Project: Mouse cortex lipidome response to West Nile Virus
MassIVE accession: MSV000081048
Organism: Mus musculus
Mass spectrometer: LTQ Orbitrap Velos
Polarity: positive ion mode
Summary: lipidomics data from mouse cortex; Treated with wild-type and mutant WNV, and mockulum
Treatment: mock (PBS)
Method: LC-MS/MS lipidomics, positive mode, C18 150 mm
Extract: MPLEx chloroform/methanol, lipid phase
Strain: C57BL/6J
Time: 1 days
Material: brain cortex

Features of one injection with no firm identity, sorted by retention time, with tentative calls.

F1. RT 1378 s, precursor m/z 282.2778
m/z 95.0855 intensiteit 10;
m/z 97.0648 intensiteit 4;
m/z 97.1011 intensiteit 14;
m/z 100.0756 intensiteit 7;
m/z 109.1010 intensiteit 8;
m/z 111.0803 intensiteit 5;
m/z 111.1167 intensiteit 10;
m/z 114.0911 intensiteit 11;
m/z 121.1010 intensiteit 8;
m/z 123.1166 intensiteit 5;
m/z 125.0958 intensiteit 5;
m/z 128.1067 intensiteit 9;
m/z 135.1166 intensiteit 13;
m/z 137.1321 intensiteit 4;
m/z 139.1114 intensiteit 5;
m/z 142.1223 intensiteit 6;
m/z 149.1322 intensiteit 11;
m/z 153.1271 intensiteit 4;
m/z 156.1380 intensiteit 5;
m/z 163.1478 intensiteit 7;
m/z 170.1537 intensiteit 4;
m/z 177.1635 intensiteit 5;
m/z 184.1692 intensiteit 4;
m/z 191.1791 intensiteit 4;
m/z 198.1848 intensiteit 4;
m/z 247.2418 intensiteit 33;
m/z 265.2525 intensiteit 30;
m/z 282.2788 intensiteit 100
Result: A weak lead: FA 18:1 amide, C18H35NO, [M+H]+. Confidence 0.50.
Fragment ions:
  m/z 282.2788 precursor
  m/z 265.2525 C18H33O+ loss of NH3
  m/z 247.2418 C18H31+ loss of H2O + NH3
  m/z 198.1848 C12H24NO+ loss of C6H12
  m/z 184.1692 C11H22NO+ loss of C7H14
  m/z 170.1537 C10H20NO+
  m/z 156.1380 C9H18NO+
  m/z 153.1271 C10H17O+
  m/z 149.1322 C11H17+
  m/z 142.1223 C8H16NO+
  m/z 139.1114 C9H15O+
  m/z 137.1321 C10H17+
  m/z 135.1166 C10H15+
  m/z 128.1067 C7H14NO+
  m/z 125.0958 C8H13O+
  m/z 123.1166 C9H15+
  m/z 121.1010 C9H13+
  m/z 114.0911 C6H12NO+
  m/z 111.1167 C8H15+
  m/z 111.0803 C7H11O+
  m/z 109.1010 C8H13+
  m/z 100.0756 C5H10NO+
  m/z 97.1011 C7H13+
  m/z 97.0648 C6H9O+
  m/z 95.0855 C7H11+

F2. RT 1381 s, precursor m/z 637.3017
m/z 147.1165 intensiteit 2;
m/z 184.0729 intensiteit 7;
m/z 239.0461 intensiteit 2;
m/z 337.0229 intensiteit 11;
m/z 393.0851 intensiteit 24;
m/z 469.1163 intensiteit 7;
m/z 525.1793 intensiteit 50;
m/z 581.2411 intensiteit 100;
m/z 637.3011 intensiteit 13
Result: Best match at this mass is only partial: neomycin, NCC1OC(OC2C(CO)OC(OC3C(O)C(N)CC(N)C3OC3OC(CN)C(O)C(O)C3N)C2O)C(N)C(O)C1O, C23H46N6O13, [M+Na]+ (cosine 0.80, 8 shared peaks). Ranked ion formulas (unconfirmed): C27H50NaO15+ (score 0.59, explains 100%). If right, neutral C27H50O15, [M+Na]+. Under C27H50NaO15+: main product ions: 581.2411 C23H42NaO15+, 525.1793 C19H34NaO15+, 469.1163 C15H26NaO15+, 393.0851 C11H21O15+, 337.0229 C7H13O15+. Precursor loses C4H8 to 581.2411.

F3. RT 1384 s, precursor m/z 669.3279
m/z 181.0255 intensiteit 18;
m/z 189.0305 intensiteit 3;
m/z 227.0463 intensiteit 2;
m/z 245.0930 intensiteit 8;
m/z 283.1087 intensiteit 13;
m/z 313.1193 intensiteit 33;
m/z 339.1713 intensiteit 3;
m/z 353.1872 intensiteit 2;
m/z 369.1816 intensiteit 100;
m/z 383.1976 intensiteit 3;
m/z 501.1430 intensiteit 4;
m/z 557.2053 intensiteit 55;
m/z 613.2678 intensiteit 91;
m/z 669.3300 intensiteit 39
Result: Ranked ion formulas (unconfirmed): C41H46N2NaO5+ (score 0.16, explains 100%). Precursor loses C4H8 to 613.2678.

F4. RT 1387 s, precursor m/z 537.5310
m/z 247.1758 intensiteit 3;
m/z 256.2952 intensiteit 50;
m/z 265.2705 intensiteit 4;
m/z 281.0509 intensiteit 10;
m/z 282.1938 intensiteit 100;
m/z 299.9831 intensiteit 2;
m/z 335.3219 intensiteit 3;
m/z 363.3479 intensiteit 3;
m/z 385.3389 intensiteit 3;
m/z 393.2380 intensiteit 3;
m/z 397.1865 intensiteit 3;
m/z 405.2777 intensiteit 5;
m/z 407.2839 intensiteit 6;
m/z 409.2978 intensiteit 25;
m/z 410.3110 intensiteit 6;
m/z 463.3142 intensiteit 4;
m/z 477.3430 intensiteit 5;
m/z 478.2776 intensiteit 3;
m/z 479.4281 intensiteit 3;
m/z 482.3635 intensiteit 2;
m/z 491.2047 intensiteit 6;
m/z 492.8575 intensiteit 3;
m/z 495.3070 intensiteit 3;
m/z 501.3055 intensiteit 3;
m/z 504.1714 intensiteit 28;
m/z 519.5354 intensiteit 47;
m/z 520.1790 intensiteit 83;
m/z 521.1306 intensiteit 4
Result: Composition C34H69N2O2+; not identified further. A better scan would help confirm this. Some main peaks are unassigned, so the spectrum may be mixed.

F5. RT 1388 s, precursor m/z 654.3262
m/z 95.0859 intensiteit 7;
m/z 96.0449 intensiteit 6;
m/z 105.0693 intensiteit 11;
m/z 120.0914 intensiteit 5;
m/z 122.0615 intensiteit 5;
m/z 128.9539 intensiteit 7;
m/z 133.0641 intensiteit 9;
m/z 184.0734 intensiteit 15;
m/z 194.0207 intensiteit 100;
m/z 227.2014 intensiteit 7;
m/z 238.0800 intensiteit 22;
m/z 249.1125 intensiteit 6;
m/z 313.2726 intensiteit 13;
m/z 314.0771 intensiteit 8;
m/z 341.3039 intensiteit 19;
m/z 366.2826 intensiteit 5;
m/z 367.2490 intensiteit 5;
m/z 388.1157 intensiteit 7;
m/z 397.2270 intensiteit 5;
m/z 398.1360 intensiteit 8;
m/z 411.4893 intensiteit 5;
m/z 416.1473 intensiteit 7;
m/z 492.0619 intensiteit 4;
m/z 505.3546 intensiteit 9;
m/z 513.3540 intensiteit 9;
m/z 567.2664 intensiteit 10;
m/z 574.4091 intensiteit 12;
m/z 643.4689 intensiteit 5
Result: Fragments with one fitting formula: 105.0693 C8H9+, 96.0449 C5H6NO+, 95.0859 C7H11+.

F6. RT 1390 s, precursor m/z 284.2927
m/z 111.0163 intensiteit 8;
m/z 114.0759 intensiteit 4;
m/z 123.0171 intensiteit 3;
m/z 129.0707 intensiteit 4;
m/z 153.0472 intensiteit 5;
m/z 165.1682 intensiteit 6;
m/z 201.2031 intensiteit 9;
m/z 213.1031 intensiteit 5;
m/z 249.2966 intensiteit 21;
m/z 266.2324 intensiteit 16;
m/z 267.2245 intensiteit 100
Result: Tentative composition C18H38NO+. Some main peaks are unassigned, so the spectrum may be mixed.

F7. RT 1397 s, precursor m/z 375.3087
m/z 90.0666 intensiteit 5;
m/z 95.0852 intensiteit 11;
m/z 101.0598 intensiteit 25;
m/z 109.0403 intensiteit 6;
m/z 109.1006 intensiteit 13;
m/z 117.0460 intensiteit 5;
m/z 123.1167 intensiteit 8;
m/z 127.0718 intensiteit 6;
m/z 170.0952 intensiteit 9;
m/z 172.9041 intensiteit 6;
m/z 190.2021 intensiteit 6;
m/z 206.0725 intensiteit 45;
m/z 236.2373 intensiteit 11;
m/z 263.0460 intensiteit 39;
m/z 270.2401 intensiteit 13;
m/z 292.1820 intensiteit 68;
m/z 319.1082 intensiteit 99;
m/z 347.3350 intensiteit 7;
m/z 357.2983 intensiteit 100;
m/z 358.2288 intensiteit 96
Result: A weak lead: MG 18:0;O, C21H42O5, [M+H]+.

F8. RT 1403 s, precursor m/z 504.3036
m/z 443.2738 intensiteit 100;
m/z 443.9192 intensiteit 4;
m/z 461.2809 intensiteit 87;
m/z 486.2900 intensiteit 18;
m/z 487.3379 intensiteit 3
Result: Composition C23H48NNaO7P+; not identified further. A better scan would help confirm this.
